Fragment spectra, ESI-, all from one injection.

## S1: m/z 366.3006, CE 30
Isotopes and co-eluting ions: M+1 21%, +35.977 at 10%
{"moz": [130.087, 366.300, 322.311], "abundance": [999, 866, 100], "assignment": ["C6H12NO2-", "C22H40NO3- (precursor)", "C21H40NO-"]}
ID: Likely formula C22H41NO3 ([M-H]-, ion C22H40NO3-). Class: Carboxylic acids and derivatives. Confidence 0.89. It comes off at 6.6 min.

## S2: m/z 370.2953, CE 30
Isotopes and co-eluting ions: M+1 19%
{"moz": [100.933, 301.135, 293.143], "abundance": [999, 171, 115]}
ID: Tentative composition C21H40NO4-. Much of the strong signal is not assigned to this ion. It comes off at 6.6 min.

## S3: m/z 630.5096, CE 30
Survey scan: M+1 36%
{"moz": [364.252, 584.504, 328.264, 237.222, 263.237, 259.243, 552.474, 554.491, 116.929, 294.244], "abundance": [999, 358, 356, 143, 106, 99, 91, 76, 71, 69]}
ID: The ion is C39H68NO5-. It comes off at 6.6 min.

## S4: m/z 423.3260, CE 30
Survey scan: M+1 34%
{"moz": [423.326, 205.160, 78.959, 205.182], "abundance": [999, 72, 7, 7], "assignment": ["C29H43O2- (precursor)", "C14H21O-", "", ""]}
ID: Likely formula C29H44O2 ([M-H]-, ion C29H43O2-). Class: Benzene and substituted derivatives. Confidence 0.85. It comes off at 6.6 min.

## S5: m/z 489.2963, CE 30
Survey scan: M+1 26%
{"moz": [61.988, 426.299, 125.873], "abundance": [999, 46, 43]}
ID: Tentative composition C29H43ClNO3-. What was isolated is the M+1 isotope of that ion. Confidence 0.74. It comes off at 6.7 min.

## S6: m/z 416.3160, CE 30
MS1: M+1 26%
{"moz": [130.087, 416.317, 128.108], "abundance": [999, 617, 61], "assignment": ["C6H12NO2-", "C26H42NO3- (precursor)", "C7H14NO-"]}
ID: A weak lead: FA 20:4 amide of norleucine, C26H43NO3, [M-H]-. Confidence 0.50. It comes off at 6.7 min.

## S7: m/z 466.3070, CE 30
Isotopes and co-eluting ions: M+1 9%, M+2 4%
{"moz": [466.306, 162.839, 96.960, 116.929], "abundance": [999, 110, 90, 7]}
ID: The ion is C27H45O4S-. What was isolated is the M+1 isotope of that ion. It comes off at 6.7 min.

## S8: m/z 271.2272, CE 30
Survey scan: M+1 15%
{"moz": [271.227, 225.222, 227.306], "abundance": [999, 243, 23], "assignment": ["C16H31O3- (precursor)", "C15H29O-", ""]}
ID: The ion is C16H31O3-. Class: Fatty Acyls. This scan alone may not settle the call. Confidence 0.98. It comes off at 6.7 min.

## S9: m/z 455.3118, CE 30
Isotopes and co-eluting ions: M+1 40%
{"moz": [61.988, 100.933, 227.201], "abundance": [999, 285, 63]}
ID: Candidate ion formulas, none certain: C24H43N2O6- 0.68. It comes off at 6.7 min.

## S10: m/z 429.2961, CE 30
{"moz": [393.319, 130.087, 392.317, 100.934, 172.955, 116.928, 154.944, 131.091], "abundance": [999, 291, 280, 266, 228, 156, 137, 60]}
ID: Losses from the precursor: HCl to 393.319. It comes off at 6.7 min.

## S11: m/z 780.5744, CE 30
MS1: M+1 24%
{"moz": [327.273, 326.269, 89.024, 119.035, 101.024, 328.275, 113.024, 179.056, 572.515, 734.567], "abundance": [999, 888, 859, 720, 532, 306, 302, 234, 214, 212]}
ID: The ion is C41H80NO12-. What was isolated is the M+2 isotope of that ion. Confidence 0.95. It comes off at 6.7 min.

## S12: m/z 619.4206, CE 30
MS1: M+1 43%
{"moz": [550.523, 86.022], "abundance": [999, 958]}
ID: Tentative composition C36H59O8-. This scan alone may not settle the call. It comes off at 6.8 min.

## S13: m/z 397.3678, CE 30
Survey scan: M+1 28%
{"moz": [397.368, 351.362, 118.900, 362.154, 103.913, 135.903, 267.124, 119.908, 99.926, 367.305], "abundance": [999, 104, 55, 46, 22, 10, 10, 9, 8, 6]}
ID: The ion is C25H49O3-. It comes off at 6.8 min.

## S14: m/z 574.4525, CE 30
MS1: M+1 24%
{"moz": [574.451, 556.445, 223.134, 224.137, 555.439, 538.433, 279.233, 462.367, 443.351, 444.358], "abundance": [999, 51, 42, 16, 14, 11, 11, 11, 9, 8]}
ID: Tentative composition C36H61O5-. What was isolated is the M+1 isotope of that ion. It comes off at 6.8 min.

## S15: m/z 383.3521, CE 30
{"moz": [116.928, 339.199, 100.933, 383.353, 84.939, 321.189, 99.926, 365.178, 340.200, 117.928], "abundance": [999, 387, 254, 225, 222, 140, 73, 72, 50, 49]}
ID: Tentative composition C24H47O3-. This scan alone may not settle the call. The spectrum may be mixed. It comes off at 6.8 min.

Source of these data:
Organism: Mus musculus
Acquired on: Thermo Orbitrap Exploris 120
Preparation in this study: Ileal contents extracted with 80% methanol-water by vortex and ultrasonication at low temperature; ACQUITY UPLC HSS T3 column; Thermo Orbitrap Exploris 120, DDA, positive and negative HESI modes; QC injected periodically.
Strain: C57BL/6J
Extract: 80% methanol-water
Dose: 24 mg/kg
Material: ileal contents
Treatment: sodium fluoride (gavage)
Time: 8 weeks
Project: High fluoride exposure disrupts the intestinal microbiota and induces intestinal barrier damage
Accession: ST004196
